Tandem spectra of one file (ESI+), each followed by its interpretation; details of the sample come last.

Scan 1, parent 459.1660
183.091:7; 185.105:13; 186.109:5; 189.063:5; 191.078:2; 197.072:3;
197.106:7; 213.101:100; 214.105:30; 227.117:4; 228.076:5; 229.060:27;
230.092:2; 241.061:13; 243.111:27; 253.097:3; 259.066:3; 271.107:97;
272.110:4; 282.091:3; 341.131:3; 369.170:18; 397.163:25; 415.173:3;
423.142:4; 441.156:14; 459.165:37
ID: Composition C25H23N4O5+; not identified further. This scan alone may not settle the call. tR 2.6 min.
Structure candidates, most likely first: CC(=O)c1nc2ccccc2c(=O)n1C1CC2(OC1=O)c1ccccc1N1C(=O)C(C)(C)NC12 as [M+H]+ (0.14); CC(=O)c1nc2ccccc2c(=O)n1C(CC1(O)c2ccccc2N2C(=O)C(C)(C)NC21)C(=O)O as [M+H-H2O]+ (0.04); something else (0.82)
Peak formulas, by exact mass: 183.091 = C12H11N2+; 185.105 = C12H13N2+; 197.106 = C13H13N2+; 213.101 = C13H13N2O+; 228.076 = C12H10N3O2+; 229.060 = C12H9N2O3+; 241.061 = C13H9N2O3+; 243.111 = C14H15N2O2+; 271.107 = C15H15N2O3+ loss of C10H8N2O2; 369.170 = C23H21N4O+ loss of C2H2O4; 397.163 = C24H21N4O2+ loss of CH2O3; 423.142 = C25H19N4O3+ loss of 2 H2O; 441.156 = C25H21N4O4+ loss of H2O; 459.165 = precursor

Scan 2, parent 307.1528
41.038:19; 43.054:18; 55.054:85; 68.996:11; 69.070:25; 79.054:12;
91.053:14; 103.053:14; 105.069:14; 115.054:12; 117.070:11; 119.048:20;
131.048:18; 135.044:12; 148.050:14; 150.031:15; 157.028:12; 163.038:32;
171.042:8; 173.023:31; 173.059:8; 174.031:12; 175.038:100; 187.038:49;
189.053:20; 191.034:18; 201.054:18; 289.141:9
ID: Likely formula C17H22O5 ([M+H]+, ion C17H23O5+). This scan alone may not settle the call. tR 2.6 min.
Structure candidates for C17H22O5 [M+H]+, most likely first: CCCCCCCC1CC2=CC(=O)C(C(=O)O)=C(O)C2=CO1 (0.14); something else (0.86)
Peak formulas, by exact mass: 41.038 = C3H5+; 43.054 = C3H7+; 55.054 = C4H7+; 68.996 = C3HO2+; 69.070 = C5H9+; 79.054 = C6H7+; 91.053 = C7H7+; 103.053 = C8H7+; 105.069 = C8H9+; 115.054 = C9H7+ loss of C8H16O5; 117.070 = C9H9+ loss of C8H14O5; 119.048 = C8H7O+ loss of C9H16O4; 131.048 = C9H7O+ loss of C8H16O4; 135.044 = C8H7O2+ loss of C9H16O3; 163.038 = C9H7O3+ loss of C8H16O2; 173.059 = C11H9O2+ loss of C6H14O3; 175.038 = C10H7O3+ loss of C7H16O2; 189.053 = C11H9O3+ loss of C6H14O2; 191.034 = C10H7O4+ loss of C7H16O; 289.141 = C17H21O4+ loss of H2O

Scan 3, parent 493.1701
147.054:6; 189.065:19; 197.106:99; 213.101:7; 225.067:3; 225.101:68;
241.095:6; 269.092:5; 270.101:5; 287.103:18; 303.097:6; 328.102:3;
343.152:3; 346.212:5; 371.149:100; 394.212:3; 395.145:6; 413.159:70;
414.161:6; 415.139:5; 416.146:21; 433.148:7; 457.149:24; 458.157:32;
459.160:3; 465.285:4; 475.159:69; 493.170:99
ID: Formula candidates: C23H30N2O8P+ (100% of fragment height); C25H25N4O7+ (98% of fragment height); C28H30ClN2O2S+ (100% of fragment height). Precursor loses H2O to 475.159, 2 H2O to 457.149. tR 2.6 min.

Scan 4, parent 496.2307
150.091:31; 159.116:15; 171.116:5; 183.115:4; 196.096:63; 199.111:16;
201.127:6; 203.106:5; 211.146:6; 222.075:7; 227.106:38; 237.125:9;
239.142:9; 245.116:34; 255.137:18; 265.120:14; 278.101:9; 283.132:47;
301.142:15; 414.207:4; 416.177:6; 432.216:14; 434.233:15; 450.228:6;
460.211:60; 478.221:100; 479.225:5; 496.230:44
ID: Ion formula probably C28H34NO7+. This ion alone may not settle the call. tR 2.6 min.
Peak formulas, by exact mass: 150.091 = C9H12NO+; 159.116 = C12H15+; 171.116 = C13H15+; 196.096 = C10H14NO3+; 199.111 = C14H15O+; 201.127 = C14H17O+; 203.106 = C13H15O2+; 211.146 = C16H19+; 222.075 = C11H12NO4+; 227.106 = C15H15O2+; 237.125 = C17H17O+; 239.142 = C17H19O+; 245.116 = C15H17O3+; 255.137 = C17H19O2+; 265.120 = C18H17O2+; 278.101 = C14H16NO5+; 283.132 = C18H19O3+; 301.142 = C18H21O4+ loss of C10H13NO3; 414.207 = C27H28NO3+ loss of CH6O4; 432.216 = C27H30NO4+ loss of CH2O2 + H2O; 434.233 = C27H32NO4+ loss of CH2O3; 450.228 = C27H32NO5+ loss of CH2O2; 460.211 = C28H30NO5+ loss of 2 H2O; 478.221 = C28H32NO6+ loss of H2O; 496.230 = precursor

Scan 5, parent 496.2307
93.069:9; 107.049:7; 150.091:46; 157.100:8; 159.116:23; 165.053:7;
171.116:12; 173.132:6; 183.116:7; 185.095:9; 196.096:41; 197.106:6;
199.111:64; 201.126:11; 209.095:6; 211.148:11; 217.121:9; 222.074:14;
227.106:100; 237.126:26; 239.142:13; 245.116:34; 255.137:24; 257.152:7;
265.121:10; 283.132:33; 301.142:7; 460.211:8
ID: Ion formula probably C28H34NO7+. This ion alone may not settle the call. tR 2.6 min.
Peak formulas, by exact mass: 93.069 = C7H9+; 107.049 = C7H7O+; 150.091 = C9H12NO+; 157.100 = C12H13+; 159.116 = C12H15+; 165.053 = C9H9O3+; 171.116 = C13H15+; 173.132 = C13H17+; 183.116 = C14H15+; 185.095 = C13H13O+; 196.096 = C10H14NO3+; 199.111 = C14H15O+; 201.126 = C14H17O+; 209.095 = C15H13O+; 211.148 = C16H19+; 217.121 = C14H17O2+; 222.074 = C11H12NO4+; 227.106 = C15H15O2+; 237.126 = C17H17O+; 239.142 = C17H19O+; 245.116 = C15H17O3+; 255.137 = C17H19O2+; 257.152 = C17H21O2+; 265.121 = C18H17O2+; 283.132 = C18H19O3+; 301.142 = C18H21O4+ loss of C10H13NO3; 460.211 = C28H30NO5+ loss of 2 H2O

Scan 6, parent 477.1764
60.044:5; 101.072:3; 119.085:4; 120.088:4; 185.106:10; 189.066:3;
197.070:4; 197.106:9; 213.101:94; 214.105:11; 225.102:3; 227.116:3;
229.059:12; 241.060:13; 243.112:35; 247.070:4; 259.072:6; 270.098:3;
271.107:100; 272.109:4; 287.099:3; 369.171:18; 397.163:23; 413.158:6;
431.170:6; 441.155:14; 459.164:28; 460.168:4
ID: Likely formula C25H24N4O6 ([M+H]+, ion C25H25N4O6+). This scan alone may not settle the call. tR 2.6 min.
Structure candidates for C25H24N4O6 [M+H]+, most likely first: CC(=O)c1nc2ccccc2c(=O)n1C(CC1(O)c2ccccc2N2C(=O)C(C)(C)NC21)C(=O)O (0.13); something else (0.87)
Peak formulas, by exact mass: 60.044 = C2H6NO+; 119.085 = C9H11+; 185.106 = C12H13N2+; 197.106 = C13H13N2+; 213.101 = C13H13N2O+; 229.059 = C12H9N2O3+; 241.060 = C13H9N2O3+; 243.112 = C14H15N2O2+; 247.070 = C12H11N2O4+; 271.107 = C15H15N2O3+; 413.158 = C24H21N4O3+ loss of CH2O2 + H2O; 431.170 = C24H23N4O4+ loss of CH2O2; 441.155 = C25H21N4O4+ loss of 2 H2O; 459.164 = C25H23N4O5+ loss of H2O

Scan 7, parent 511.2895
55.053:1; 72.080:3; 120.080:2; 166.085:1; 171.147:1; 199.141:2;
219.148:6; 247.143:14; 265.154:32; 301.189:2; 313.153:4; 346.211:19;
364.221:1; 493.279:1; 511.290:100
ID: Likely formula C28H38N4O5 ([M+H]+, ion C28H39N4O5+). This scan alone may not settle the call. tR 2.6 min.
Structure candidates for C28H38N4O5 [M+H]+, most likely first: Bilaid A, CC(C)C(NC(=O)C(N)Cc1ccccc1)C(=O)NC(C(=O)NC(Cc1ccccc1)C(=O)O)C(C)C (0.30); CC(C)C(N)C(=O)NC(C(=O)NC(Cc1ccccc1)C(=O)NC(Cc1ccccc1)C(=O)O)C(C)C (in silico) (0.04); something else (0.66)
Peak formulas, by exact mass: 72.080 = C4H10N+; 120.080 = C8H10N+; 166.085 = C9H12NO2+; 171.147 = C9H19N2O+; 219.148 = C13H19N2O+; 247.143 = C14H19N2O2+; 265.154 = C14H21N2O3+; 493.279 = C28H37N4O4+ loss of H2O; 511.290 = precursor

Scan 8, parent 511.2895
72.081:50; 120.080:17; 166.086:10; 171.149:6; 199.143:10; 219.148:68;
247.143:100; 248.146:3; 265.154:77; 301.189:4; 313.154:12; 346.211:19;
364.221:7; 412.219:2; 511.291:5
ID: Likely formula C28H38N4O5 ([M+H]+, ion C28H39N4O5+). This scan alone may not settle the call. tR 2.6 min.
Structure candidates for C28H38N4O5 [M+H]+, most likely first: Bilaid A, CC(C)C(NC(=O)C(N)Cc1ccccc1)C(=O)NC(C(=O)NC(Cc1ccccc1)C(=O)O)C(C)C (0.30); CC(C)C(N)C(=O)NC(C(=O)NC(Cc1ccccc1)C(=O)NC(Cc1ccccc1)C(=O)O)C(C)C (in silico) (0.04); something else (0.66)
Peak formulas, by exact mass: 72.081 = C4H10N+; 120.080 = C8H10N+; 166.086 = C9H12NO2+; 171.149 = C9H19N2O+; 199.143 = C10H19N2O2+; 219.148 = C13H19N2O+; 247.143 = C14H19N2O2+; 265.154 = C14H21N2O3+; 313.154 = C18H21N2O3+ loss of C10H18N2O2; 346.211 = C19H28N3O3+ loss of C9H11NO2; 364.221 = C19H30N3O4+ loss of C9H9NO; 511.291 = precursor

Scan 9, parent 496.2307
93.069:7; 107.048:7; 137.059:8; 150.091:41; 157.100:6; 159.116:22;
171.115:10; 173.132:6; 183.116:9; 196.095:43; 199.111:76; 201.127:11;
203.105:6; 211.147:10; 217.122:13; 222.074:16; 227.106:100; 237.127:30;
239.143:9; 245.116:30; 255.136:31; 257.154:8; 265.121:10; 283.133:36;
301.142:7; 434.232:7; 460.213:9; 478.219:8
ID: Ion formula probably C28H34NO7+. This ion alone may not settle the call. tR 2.6 min.
Peak formulas, by exact mass: 93.069 = C7H9+; 107.048 = C7H7O+; 137.059 = C8H9O2+; 150.091 = C9H12NO+; 157.100 = C12H13+; 159.116 = C12H15+; 171.115 = C13H15+; 173.132 = C13H17+; 183.116 = C14H15+; 196.095 = C10H14NO3+; 199.111 = C14H15O+; 201.127 = C14H17O+; 203.105 = C13H15O2+; 211.147 = C16H19+; 217.122 = C14H17O2+; 222.074 = C11H12NO4+; 227.106 = C15H15O2+; 237.127 = C17H17O+; 239.143 = C17H19O+; 245.116 = C15H17O3+; 255.136 = C17H19O2+; 257.154 = C17H21O2+; 265.121 = C18H17O2+; 283.133 = C18H19O3+; 301.142 = C18H21O4+ loss of C10H13NO3; 434.232 = C27H32NO4+ loss of CH2O3; 460.213 = C28H30NO5+ loss of 2 H2O; 478.219 = C28H32NO6+ loss of H2O

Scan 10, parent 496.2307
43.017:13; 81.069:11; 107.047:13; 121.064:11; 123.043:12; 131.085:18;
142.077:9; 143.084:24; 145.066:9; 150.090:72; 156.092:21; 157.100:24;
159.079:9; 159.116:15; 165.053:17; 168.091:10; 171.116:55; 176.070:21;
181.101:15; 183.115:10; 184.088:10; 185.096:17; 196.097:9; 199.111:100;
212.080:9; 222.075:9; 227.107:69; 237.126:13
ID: Ion formula probably C28H34NO7+. This ion alone may not settle the call. tR 2.6 min.
Peak formulas, by exact mass: 43.017 = C2H3O+; 81.069 = C6H9+; 107.047 = C7H7O+; 121.064 = C8H9O+; 123.043 = C7H7O2+; 131.085 = C10H11+; 143.084 = C11H11+; 145.066 = C10H9O+; 150.090 = C9H12NO+; 157.100 = C12H13+; 159.079 = C11H11O+; 159.116 = C12H15+; 165.053 = C9H9O3+; 171.116 = C13H15+; 176.070 = C10H10NO2+; 181.101 = C14H13+; 183.115 = C14H15+; 185.096 = C13H13O+; 196.097 = C10H14NO3+; 199.111 = C14H15O+; 222.075 = C11H12NO4+; 227.107 = C15H15O2+; 237.126 = C17H17O+

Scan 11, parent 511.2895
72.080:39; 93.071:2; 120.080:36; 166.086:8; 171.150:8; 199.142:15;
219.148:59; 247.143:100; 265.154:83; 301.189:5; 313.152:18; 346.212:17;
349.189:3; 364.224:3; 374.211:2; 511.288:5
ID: Likely formula C28H38N4O5 ([M+H]+, ion C28H39N4O5+). This scan alone may not settle the call. tR 2.7 min.
Structure candidates for C28H38N4O5 [M+H]+, most likely first: Bilaid A, CC(C)C(NC(=O)C(N)Cc1ccccc1)C(=O)NC(C(=O)NC(Cc1ccccc1)C(=O)O)C(C)C (0.30); CC(C)C(N)C(=O)NC(C(=O)NC(Cc1ccccc1)C(=O)NC(Cc1ccccc1)C(=O)O)C(C)C (in silico) (0.04); something else (0.66)
Peak formulas, by exact mass: 72.080 = C4H10N+; 120.080 = C8H10N+; 166.086 = C9H12NO2+; 171.150 = C9H19N2O+; 199.142 = C10H19N2O2+; 219.148 = C13H19N2O+; 247.143 = C14H19N2O2+; 265.154 = C14H21N2O3+; 511.288 = precursor

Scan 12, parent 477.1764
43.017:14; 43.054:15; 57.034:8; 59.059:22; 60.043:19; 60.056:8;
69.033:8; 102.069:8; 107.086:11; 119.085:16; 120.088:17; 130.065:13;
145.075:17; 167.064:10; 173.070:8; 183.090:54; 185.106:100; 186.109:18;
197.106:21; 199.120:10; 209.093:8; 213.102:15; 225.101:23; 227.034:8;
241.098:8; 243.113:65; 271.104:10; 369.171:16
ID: Likely formula C25H24N4O6 ([M+H]+, ion C25H25N4O6+). tR 2.7 min.
Structure candidates for C25H24N4O6 [M+H]+, most likely first: CC(=O)c1nc2ccccc2c(=O)n1C(CC1(O)c2ccccc2N2C(=O)C(C)(C)NC21)C(=O)O (0.37); CC(=O)OC1(CC(C(=O)O)n2cnc3ccccc3c2=O)c2ccccc2N2C(=O)C(C)(C)NC21 (in silico) (0.06); something else (0.57)
Peak formulas, by exact mass: 43.017 = C2H3O+; 43.054 = C3H7+; 57.034 = C3H5O+; 59.059 = C2H7N2+; 69.033 = C4H5O+; 107.086 = C8H11+; 119.085 = C9H11+; 130.065 = C9H8N+; 145.075 = C9H9N2+; 167.064 = C4H11N2O5+; 173.070 = C10H9N2O+; 183.090 = C12H11N2+; 185.106 = C12H13N2+; 197.106 = C13H13N2+; 213.102 = C13H13N2O+; 225.101 = C14H13N2O+; 243.113 = C14H15N2O2+

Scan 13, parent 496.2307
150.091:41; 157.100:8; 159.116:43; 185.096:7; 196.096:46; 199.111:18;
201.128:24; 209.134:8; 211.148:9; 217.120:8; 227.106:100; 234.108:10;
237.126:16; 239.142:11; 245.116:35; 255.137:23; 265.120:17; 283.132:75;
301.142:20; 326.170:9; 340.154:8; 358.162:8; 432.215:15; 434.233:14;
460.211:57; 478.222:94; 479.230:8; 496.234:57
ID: Ion formula probably C28H34NO7+. This ion alone may not settle the call. tR 2.7 min.
Peak formulas, by exact mass: 150.091 = C9H12NO+; 157.100 = C12H13+; 159.116 = C12H15+; 185.096 = C13H13O+; 196.096 = C10H14NO3+; 199.111 = C14H15O+; 201.128 = C14H17O+; 209.134 = C16H17+; 211.148 = C16H19+; 217.120 = C14H17O2+; 227.106 = C15H15O2+; 237.126 = C17H17O+; 239.142 = C17H19O+; 245.116 = C15H17O3+; 255.137 = C17H19O2+; 265.120 = C18H17O2+; 283.132 = C18H19O3+; 301.142 = C18H21O4+ loss of C10H13NO3; 340.154 = C20H22NO4+ loss of C8H12O3; 358.162 = C20H24NO5+ loss of C8H10O2; 432.215 = C27H30NO4+ loss of CH2O2 + H2O; 434.233 = C27H32NO4+ loss of CH2O3; 460.211 = C28H30NO5+ loss of 2 H2O; 478.222 = C28H32NO6+ loss of H2O; 496.234 = precursor

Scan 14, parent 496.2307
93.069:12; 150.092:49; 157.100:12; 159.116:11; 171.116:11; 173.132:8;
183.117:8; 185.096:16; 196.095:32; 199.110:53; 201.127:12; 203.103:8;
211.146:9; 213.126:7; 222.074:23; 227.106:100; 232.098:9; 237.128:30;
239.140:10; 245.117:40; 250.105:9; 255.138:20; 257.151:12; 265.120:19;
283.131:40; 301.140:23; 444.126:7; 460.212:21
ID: Ion formula probably C28H34NO7+. This ion alone may not settle the call. tR 2.7 min.
Peak formulas, by exact mass: 93.069 = C7H9+; 150.092 = C9H12NO+; 157.100 = C12H13+; 159.116 = C12H15+; 171.116 = C13H15+; 173.132 = C13H17+; 183.117 = C14H15+; 185.096 = C13H13O+; 196.095 = C10H14NO3+; 199.110 = C14H15O+; 201.127 = C14H17O+; 211.146 = C16H19+; 213.126 = C15H17O+; 222.074 = C11H12NO4+; 227.106 = C15H15O2+; 232.098 = C13H14NO3+; 237.128 = C17H17O+; 239.140 = C17H19O+; 245.117 = C15H17O3+; 250.105 = C13H16NO4+; 255.138 = C17H19O2+; 257.151 = C17H21O2+; 265.120 = C18H17O2+; 283.131 = C18H19O3+; 301.140 = C18H21O4+ loss of C10H13NO3; 460.212 = C28H30NO5+ loss of 2 H2O

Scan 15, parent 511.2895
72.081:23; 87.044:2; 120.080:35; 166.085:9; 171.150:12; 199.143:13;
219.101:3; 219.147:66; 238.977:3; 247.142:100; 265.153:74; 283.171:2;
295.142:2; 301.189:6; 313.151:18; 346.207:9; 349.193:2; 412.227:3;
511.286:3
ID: Likely formula C28H38N4O5 ([M+H]+, ion C28H39N4O5+). This scan alone may not settle the call. tR 2.7 min.
Structure candidates for C28H38N4O5 [M+H]+, most likely first: Bilaid A, CC(C)C(NC(=O)C(N)Cc1ccccc1)C(=O)NC(C(=O)NC(Cc1ccccc1)C(=O)O)C(C)C (0.30); CC(C)C(N)C(=O)NC(C(=O)NC(Cc1ccccc1)C(=O)NC(Cc1ccccc1)C(=O)O)C(C)C (in silico) (0.04); something else (0.66)
Peak formulas, by exact mass: 72.081 = C4H10N+; 120.080 = C8H10N+; 166.085 = C9H12NO2+; 171.150 = C9H19N2O+; 199.143 = C10H19N2O2+; 219.147 = C13H19N2O+; 265.153 = C14H21N2O3+; 511.286 = precursor

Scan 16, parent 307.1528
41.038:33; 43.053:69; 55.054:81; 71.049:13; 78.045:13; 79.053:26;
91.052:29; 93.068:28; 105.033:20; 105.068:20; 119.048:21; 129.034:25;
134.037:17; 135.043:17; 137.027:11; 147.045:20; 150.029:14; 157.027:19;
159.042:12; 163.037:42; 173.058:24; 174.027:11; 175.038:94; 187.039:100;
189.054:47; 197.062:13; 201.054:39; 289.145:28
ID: Likely formula C17H22O5 ([M+H]+, ion C17H23O5+). tR 2.7 min.
Structure candidates for C17H22O5 [M+H]+, most likely first: CCCCCCCC1CC2=CC(=O)C(C(=O)O)=C(O)C2=CO1 (0.15); something else (0.85)
Peak formulas, by exact mass: 41.038 = C3H5+; 43.053 = C3H7+; 55.054 = C4H7+; 71.049 = C4H7O+; 79.053 = C6H7+; 91.052 = C7H7+; 93.068 = C7H9+; 105.033 = C7H5O+; 105.068 = C8H9+; 119.048 = C8H7O+ loss of C9H16O4; 129.034 = C9H5O+ loss of C8H18O4; 135.043 = C8H7O2+ loss of C9H16O3; 147.045 = C9H7O2+ loss of C8H16O3; 159.042 = C10H7O2+ loss of C7H16O3; 163.037 = C9H7O3+ loss of C8H16O2; 173.058 = C11H9O2+ loss of C6H14O3; 175.038 = C10H7O3+ loss of C7H16O2; 189.054 = C11H9O3+ loss of C6H14O2; 289.145 = C17H21O4+ loss of H2O

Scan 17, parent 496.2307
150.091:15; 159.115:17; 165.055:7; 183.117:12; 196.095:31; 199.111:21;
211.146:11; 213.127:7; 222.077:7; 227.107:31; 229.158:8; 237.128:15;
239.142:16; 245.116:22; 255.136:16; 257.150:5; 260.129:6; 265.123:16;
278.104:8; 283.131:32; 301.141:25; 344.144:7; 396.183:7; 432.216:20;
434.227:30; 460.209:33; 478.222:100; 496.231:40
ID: Ion formula probably C28H34NO7+. This ion alone may not settle the call. tR 2.7 min.
Peak formulas, by exact mass: 150.091 = C9H12NO+; 159.115 = C12H15+; 165.055 = C9H9O3+; 183.117 = C14H15+; 196.095 = C10H14NO3+; 199.111 = C14H15O+; 211.146 = C16H19+; 213.127 = C15H17O+; 222.077 = C11H12NO4+; 227.107 = C15H15O2+; 229.158 = C16H21O+; 237.128 = C17H17O+; 239.142 = C17H19O+; 245.116 = C15H17O3+; 255.136 = C17H19O2+; 257.150 = C17H21O2+; 260.129 = C15H18NO3+; 265.123 = C18H17O2+; 278.104 = C14H16NO5+; 283.131 = C18H19O3+; 301.141 = C18H21O4+ loss of C10H13NO3; 344.144 = C19H22NO5+ loss of C9H12O2; 396.183 = C23H26NO5+ loss of C5H8O2; 432.216 = C27H30NO4+ loss of CH2O2 + H2O; 460.209 = C28H30NO5+ loss of 2 H2O; 478.222 = C28H32NO6+ loss of H2O; 496.231 = precursor

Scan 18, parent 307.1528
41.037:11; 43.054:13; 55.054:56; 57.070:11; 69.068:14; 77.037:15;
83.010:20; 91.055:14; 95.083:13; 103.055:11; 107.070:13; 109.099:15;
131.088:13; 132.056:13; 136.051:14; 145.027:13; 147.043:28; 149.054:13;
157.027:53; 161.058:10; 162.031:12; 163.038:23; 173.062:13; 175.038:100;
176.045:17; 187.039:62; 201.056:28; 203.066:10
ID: Likely formula C17H22O5 ([M+H]+, ion C17H23O5+). tR 2.7 min.
Structure candidates for C17H22O5 [M+H]+, most likely first: CCCCCCCC1CC2=CC(=O)C(C(=O)O)=C(O)C2=CO1 (0.14); something else (0.86)
Peak formulas, by exact mass: 41.037 = C3H5+; 43.054 = C3H7+; 55.054 = C4H7+; 57.070 = C4H9+; 69.068 = C5H9+; 77.037 = C6H5+; 91.055 = C7H7+; 103.055 = C8H7+; 107.070 = C4H11O3+; 145.027 = C9H5O2+ loss of C8H18O3; 147.043 = C9H7O2+ loss of C8H16O3; 161.058 = C10H9O2+ loss of C7H14O3; 163.038 = C9H7O3+ loss of C8H16O2; 175.038 = C10H7O3+ loss of C7H16O2

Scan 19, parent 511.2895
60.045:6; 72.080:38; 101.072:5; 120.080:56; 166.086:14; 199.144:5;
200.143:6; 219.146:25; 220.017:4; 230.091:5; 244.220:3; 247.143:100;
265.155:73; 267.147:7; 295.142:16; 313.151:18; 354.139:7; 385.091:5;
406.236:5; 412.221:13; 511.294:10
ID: Likely formula C28H38N4O5 ([M+H]+, ion C28H39N4O5+). This scan alone may not settle the call. tR 2.7 min.
Structure candidates for C28H38N4O5 [M+H]+, most likely first: Bilaid A, CC(C)C(NC(=O)C(N)Cc1ccccc1)C(=O)NC(C(=O)NC(Cc1ccccc1)C(=O)O)C(C)C (0.30); CC(C)C(N)C(=O)NC(C(=O)NC(Cc1ccccc1)C(=O)NC(Cc1ccccc1)C(=O)O)C(C)C (in silico) (0.04); something else (0.66)
Peak formulas, by exact mass: 60.045 = C2H6NO+; 72.080 = C4H10N+; 101.072 = C4H9N2O+; 120.080 = C8H10N+; 166.086 = C9H12NO2+; 199.144 = C10H19N2O2+; 200.143 = C14H18N+; 230.091 = C12H12N3O2+; 247.143 = C14H19N2O2+; 412.221 = C23H30N3O4+ loss of C5H9NO; 511.294 = precursor

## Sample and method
Species: Penicillium atrosanguineum
Mass spectrometer: 6545 Q-TOF LC/MS
Study design: Wild type Penicillium species were grown on different media to find what triggers production of the pigment phoenicin. Runs cover several media for P. atrosanguineum, and CY30 versus CY90 media for four species.
Extract: methanol 1:1
Genotype: wild type
Strain: 34669
Medium: MEA-OX
Time: 11 days
Data set: Phoenicin switch: Penicillium atrosanguineum on various growth media dataset 2
